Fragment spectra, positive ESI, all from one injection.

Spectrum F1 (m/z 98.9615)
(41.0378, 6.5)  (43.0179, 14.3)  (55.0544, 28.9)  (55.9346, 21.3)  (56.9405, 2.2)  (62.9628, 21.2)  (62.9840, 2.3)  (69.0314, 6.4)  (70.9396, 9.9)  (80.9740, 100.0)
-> Likely inorganic or metal-containing ion.

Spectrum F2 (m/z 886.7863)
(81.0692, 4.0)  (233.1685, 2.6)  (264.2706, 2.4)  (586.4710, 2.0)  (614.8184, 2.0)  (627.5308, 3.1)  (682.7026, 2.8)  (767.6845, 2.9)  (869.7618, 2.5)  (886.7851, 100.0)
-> Composition C56H104NO6+; not identified further.

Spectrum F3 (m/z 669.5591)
(81.0699, 0.9) [C6H9+]  (301.2128, 10.8) [C18H30NaO2+]  (303.2295, 1.1) [C18H32NaO2+]  (369.3496, 1.5)  (669.5573, 100.0) [C45H74NaO2+ precursor]
-> Probably CE 18:3, C45H74O2, as [M+Na]+.

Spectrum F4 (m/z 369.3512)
(69.0690, 35.6) [C5H9+]  (81.0700, 35.1) [C6H9+]  (83.0847, 60.6) [C6H11+]  (95.0856, 74.0) [C7H11+]  (107.0851, 34.5) [C8H11+]  (109.1003, 37.6) [C8H13+]  (147.1161, 65.0) [C11H15+]  (149.1315, 36.4) [C11H17+]  (161.1311, 90.7)  (369.3506, 100.0) [C27H45+ precursor]
-> Composition C27H45+; not identified further.

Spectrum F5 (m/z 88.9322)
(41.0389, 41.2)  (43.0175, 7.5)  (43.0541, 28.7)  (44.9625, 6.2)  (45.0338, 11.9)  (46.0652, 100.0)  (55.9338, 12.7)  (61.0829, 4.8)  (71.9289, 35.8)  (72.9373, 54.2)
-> Probably not a sample metabolite as such: iron adduct ion, FeHO2+.

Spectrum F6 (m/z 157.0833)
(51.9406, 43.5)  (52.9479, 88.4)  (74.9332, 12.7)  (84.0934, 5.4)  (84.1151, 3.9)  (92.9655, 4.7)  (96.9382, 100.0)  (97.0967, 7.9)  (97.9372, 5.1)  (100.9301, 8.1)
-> Likely inorganic or metal-containing ion.

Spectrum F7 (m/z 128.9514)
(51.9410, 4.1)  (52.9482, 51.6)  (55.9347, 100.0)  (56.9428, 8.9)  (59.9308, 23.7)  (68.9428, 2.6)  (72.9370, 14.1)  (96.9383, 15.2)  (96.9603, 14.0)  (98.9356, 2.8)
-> Likely inorganic or metal-containing ion.

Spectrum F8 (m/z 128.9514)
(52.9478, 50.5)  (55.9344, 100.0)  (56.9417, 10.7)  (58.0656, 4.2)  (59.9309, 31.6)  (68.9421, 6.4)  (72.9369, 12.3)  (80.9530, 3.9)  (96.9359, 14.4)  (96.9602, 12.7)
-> Likely inorganic or metal-containing ion.

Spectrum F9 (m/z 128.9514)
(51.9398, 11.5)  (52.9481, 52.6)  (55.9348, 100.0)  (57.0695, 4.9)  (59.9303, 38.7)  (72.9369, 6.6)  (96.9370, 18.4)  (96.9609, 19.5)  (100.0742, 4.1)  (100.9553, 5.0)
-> Likely inorganic or metal-containing ion.

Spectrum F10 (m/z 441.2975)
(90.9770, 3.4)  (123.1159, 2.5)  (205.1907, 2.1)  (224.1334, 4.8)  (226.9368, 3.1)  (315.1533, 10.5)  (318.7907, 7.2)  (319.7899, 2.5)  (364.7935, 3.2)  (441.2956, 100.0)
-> By mass alone: 123.1159 C9H15+. No formula scored well. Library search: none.

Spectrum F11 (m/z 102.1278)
(41.0388, 12.6) [C3H5+ (loss of C3H11N)]  (43.0546, 3.3)  (44.0502, 17.1) [C2H6N+ (loss of C4H10)]  (46.0654, 64.3) [C2H8N+ (loss of C4H8)]  (56.0571, 4.3)  (57.0702, 4.7) [C4H9+ (loss of C2H7N)]  (58.0653, 100.0) [C3H8N+ (loss of C3H8)]  (72.0811, 16.8) [C4H10N+ (loss of C2H6)]  (74.0962, 47.3) [C4H12N+ (loss of C2H4)]  (102.1274, 42.7) [C6H16N+ precursor]
-> Likely Triethylamine, CCN(CC)CC (C6H15N, [M+H]+). Likely class: Organonitrogen compounds.
Candidates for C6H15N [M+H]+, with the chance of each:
  Triethylamine, CCN(CC)CC, p=0.80
  none of these, p=0.20

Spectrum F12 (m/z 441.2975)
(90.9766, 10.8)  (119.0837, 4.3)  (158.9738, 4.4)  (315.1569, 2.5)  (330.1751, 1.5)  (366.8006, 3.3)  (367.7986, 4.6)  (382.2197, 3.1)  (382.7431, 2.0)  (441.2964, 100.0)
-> Best ion formula, uncertain: C26H42NaO4+. This spectrum alone may not be enough to confirm it.

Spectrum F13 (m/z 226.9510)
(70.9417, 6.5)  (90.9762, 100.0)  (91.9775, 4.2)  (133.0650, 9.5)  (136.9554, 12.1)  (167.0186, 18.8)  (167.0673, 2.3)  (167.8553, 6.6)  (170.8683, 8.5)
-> Likely inorganic or metal-containing ion.

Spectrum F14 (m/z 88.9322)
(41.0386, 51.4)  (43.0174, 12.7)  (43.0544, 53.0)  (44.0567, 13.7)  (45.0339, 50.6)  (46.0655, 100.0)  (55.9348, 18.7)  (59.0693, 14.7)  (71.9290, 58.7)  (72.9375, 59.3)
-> Probably not a sample metabolite as such: iron adduct ion, FeHO2+.

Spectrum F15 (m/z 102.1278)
(41.0387, 16.1) [C3H5+ (loss of C3H11N)]  (44.0496, 13.0) [C2H6N+ (loss of C4H10)]  (46.0291, 3.8)  (46.0655, 61.2) [C2H8N+ (loss of C4H8)]  (57.0698, 7.2) [C4H9+ (loss of C2H7N)]  (58.0653, 100.0) [C3H8N+ (loss of C3H8)]  (72.0810, 38.3) [C4H10N+ (loss of C2H6)]  (74.0965, 70.9) [C4H12N+ (loss of C2H4)]  (84.9348, 2.7)  (102.1276, 71.5) [C6H16N+ precursor]
-> Likely Triethylamine, CCN(CC)CC (C6H15N, [M+H]+). Likely class: Organonitrogen compounds.
Candidates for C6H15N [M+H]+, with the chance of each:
  Triethylamine, CCN(CC)CC, p=0.80
  none of these, p=0.20

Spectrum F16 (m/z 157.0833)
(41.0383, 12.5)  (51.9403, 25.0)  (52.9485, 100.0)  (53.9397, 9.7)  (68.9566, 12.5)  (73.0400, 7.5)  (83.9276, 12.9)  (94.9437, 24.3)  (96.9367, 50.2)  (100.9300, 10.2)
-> Likely inorganic or metal-containing ion.

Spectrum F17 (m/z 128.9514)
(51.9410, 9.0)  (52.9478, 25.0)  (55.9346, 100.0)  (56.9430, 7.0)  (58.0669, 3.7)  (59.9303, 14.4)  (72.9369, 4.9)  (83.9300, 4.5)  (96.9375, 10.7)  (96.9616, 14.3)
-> Likely inorganic or metal-containing ion.

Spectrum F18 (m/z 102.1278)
(44.0495, 8.7) [C2H6N+ (loss of C4H10)]  (46.0655, 45.3) [C2H8N+ (loss of C4H8)]  (57.0694, 11.9) [C4H9+ (loss of C2H7N)]  (58.0654, 100.0) [C3H8N+ (loss of C3H8)]  (72.0818, 11.0)  (72.9354, 2.8)  (73.9373, 5.3)  (74.0603, 3.3)  (74.0967, 42.5) [C4H12N+ (loss of C2H4)]  (102.1273, 67.1) [C6H16N+ precursor]
-> Likely Triethylamine, CCN(CC)CC (C6H15N, [M+H]+).
Candidates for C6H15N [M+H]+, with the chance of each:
  Triethylamine, CCN(CC)CC, p=0.80
  none of these, p=0.20

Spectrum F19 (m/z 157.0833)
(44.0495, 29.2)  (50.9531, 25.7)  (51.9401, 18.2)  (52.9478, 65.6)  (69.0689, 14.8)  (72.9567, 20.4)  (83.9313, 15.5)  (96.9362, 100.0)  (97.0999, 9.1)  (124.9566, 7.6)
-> Likely inorganic or metal-containing ion.

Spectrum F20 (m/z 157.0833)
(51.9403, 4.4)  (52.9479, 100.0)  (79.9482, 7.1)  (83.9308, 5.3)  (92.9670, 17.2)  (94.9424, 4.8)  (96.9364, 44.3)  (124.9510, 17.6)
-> Likely inorganic or metal-containing ion.

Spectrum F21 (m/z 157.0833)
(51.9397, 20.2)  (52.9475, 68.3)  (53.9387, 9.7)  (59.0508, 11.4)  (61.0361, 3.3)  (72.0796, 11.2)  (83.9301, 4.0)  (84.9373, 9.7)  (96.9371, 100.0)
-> Likely inorganic or metal-containing ion.

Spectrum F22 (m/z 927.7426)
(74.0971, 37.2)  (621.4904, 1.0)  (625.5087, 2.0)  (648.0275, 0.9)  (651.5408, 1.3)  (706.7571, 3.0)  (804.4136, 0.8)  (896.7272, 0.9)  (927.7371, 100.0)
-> Best ion formula, uncertain: C61H99O6+.

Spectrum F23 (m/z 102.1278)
(41.0388, 3.6)  (44.0498, 12.8) [C2H6N+ (loss of C4H10)]  (46.0275, 2.3)  (46.0656, 55.2) [C2H8N+ (loss of C4H8)]  (57.0702, 6.6) [C4H9+ (loss of C2H7N)]  (58.0653, 100.0) [C3H8N+ (loss of C3H8)]  (72.0809, 19.0) [C4H10N+ (loss of C2H6)]  (74.0967, 63.1) [C4H12N+ (loss of C2H4)]  (84.0422, 2.9)  (102.1279, 49.5) [C6H16N+ precursor]
-> Likely Triethylamine, CCN(CC)CC (C6H15N, [M+H]+). Likely class: Organonitrogen compounds.
Candidates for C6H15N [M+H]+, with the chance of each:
  Triethylamine, CCN(CC)CC, p=0.80
  none of these, p=0.20

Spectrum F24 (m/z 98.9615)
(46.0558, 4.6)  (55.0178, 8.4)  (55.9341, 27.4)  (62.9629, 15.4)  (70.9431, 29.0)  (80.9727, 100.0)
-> Likely inorganic or metal-containing ion.

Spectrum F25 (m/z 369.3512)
(81.0701, 50.6) [C6H9+]  (95.0862, 66.0) [C7H11+]  (109.1013, 41.3) [C8H13+]  (123.1151, 28.2)  (161.1305, 44.3)  (175.1479, 50.0) [C13H19+]  (189.1608, 34.3)  (219.2104, 38.5) [C16H27+]  (243.2090, 30.8)  (369.3502, 100.0) [C27H45+ precursor]
-> [M+H-2H2O]+ of C27H48O2; a weak lead is 5-beta-cholestan-3-beta,6-beta-diol, CC(C)CCCC(C)C1CCC2C3CC(O)C4CC(O)CCC4(C)C3CCC12C or something close to it. Likely class: Steroids and steroid derivatives.
Candidates, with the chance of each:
  Cholesterol, CC(C)CCCC(C)C1CCC2C3CC=C4CC(O)CCC4(C)C3CCC12C as [M+H-H2O]+, p=0.30
  5-beta-cholestan-3-beta,6-beta-diol, CC(C)CCCC(C)C1CCC2C3CC(O)C4CC(O)CCC4(C)C3CCC12C as [M+H-2H2O]+, p=0.05
  none of these, p=0.65

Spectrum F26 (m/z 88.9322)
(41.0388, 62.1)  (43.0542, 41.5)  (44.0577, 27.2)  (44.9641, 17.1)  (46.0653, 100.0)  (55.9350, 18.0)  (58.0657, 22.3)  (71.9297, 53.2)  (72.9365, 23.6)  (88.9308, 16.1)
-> Probably not a sample metabolite as such: iron adduct ion, FeHO2+.

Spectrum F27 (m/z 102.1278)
(41.0381, 19.9) [C3H5+ (loss of C3H11N)]  (44.0493, 10.5) [C2H6N+ (loss of C4H10)]  (46.0651, 67.8) [C2H8N+ (loss of C4H8)]  (56.9414, 2.1)  (57.0693, 4.0)  (58.0652, 100.0) [C3H8N+ (loss of C3H8)]  (72.0807, 20.3) [C4H10N+ (loss of C2H6)]  (72.9356, 2.3)  (74.0961, 68.3) [C4H12N+ (loss of C2H4)]  (102.1272, 46.0) [C6H16N+ precursor]
-> Likely Triethylamine, CCN(CC)CC (C6H15N, [M+H]+). Likely class: Organonitrogen compounds.
Candidates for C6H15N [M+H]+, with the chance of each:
  Triethylamine, CCN(CC)CC, p=0.80
  none of these, p=0.20

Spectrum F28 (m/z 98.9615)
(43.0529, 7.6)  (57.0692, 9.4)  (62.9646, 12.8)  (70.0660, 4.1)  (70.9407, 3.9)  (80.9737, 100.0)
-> Likely inorganic or metal-containing ion.

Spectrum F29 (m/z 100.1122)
(44.0502, 100.0) [C2H6N+ (loss of C4H8)]  (55.0544, 45.7) [C4H7+ (loss of C2H7N)]  (58.0294, 40.1)  (71.9289, 20.7)  (71.9506, 4.8)  (72.0806, 57.7) [C4H10N+ (loss of C2H4)]  (72.9374, 29.9)  (82.0642, 6.5)  (98.0953, 4.1)  (100.1117, 27.5) [C6H14N+ precursor]
-> Best ion formula, uncertain: C6H14N+. This spectrum alone may not be enough to confirm it.
Candidates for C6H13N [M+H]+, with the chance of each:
  CC1CCCCN1, p=0.09
  Cyclohexylamine, NC1CCCCC1, p=0.05
  none of these, p=0.86

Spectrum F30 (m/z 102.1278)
(41.0389, 6.3) [C3H5+ (loss of C3H11N)]  (44.0499, 8.4) [C2H6N+ (loss of C4H10)]  (46.0653, 56.2) [C2H8N+ (loss of C4H8)]  (57.0706, 13.6) [C4H9+ (loss of C2H7N)]  (58.0653, 100.0) [C3H8N+ (loss of C3H8)]  (59.0719, 4.7)  (72.0806, 34.2) [C4H10N+ (loss of C2H6)]  (74.0966, 63.4) [C4H12N+ (loss of C2H4)]  (86.0609, 3.0)  (102.1276, 62.2) [C6H16N+ precursor]
-> Likely Triethylamine, CCN(CC)CC (C6H15N, [M+H]+). Likely class: Organonitrogen compounds.
Candidates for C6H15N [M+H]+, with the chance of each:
  Triethylamine, CCN(CC)CC, p=0.80
  none of these, p=0.20

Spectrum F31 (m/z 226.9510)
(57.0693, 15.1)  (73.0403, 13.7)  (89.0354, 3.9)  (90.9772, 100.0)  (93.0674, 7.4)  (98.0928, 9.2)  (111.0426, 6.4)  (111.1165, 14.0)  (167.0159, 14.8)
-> No formula scored well. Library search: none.

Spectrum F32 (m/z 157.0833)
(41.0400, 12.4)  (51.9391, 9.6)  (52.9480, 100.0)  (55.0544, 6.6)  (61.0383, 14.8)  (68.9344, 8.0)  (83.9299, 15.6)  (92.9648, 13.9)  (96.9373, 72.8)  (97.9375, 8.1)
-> Likely inorganic or metal-containing ion.

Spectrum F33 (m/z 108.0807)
(41.0388, 11.3) [C3H5+ (loss of C4H5N)]  (51.0243, 3.3)  (65.0393, 20.4) [C5H5+ (loss of C2H5N)]  (67.0547, 13.5) [C5H7+ (loss of C2H3N)]  (79.0558, 4.7)  (81.0573, 2.9)  (82.0633, 4.5)  (92.0489, 9.3) [C6H6N+ (loss of CH4)]  (93.0566, 4.7) [C6H7N+•]  (108.0801, 100.0) [C7H10N+ precursor]
-> Best ion formula, uncertain: C7H10N+. This spectrum alone may not be enough to confirm it.

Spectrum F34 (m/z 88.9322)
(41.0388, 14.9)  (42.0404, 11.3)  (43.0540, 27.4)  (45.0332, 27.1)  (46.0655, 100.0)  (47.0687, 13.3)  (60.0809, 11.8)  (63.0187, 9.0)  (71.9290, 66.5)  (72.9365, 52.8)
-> Probably not a sample metabolite as such: iron adduct ion, FeHO2+.

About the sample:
Source: Homo sapiens
MS platform: 6545 Q-TOF LC/MS
Data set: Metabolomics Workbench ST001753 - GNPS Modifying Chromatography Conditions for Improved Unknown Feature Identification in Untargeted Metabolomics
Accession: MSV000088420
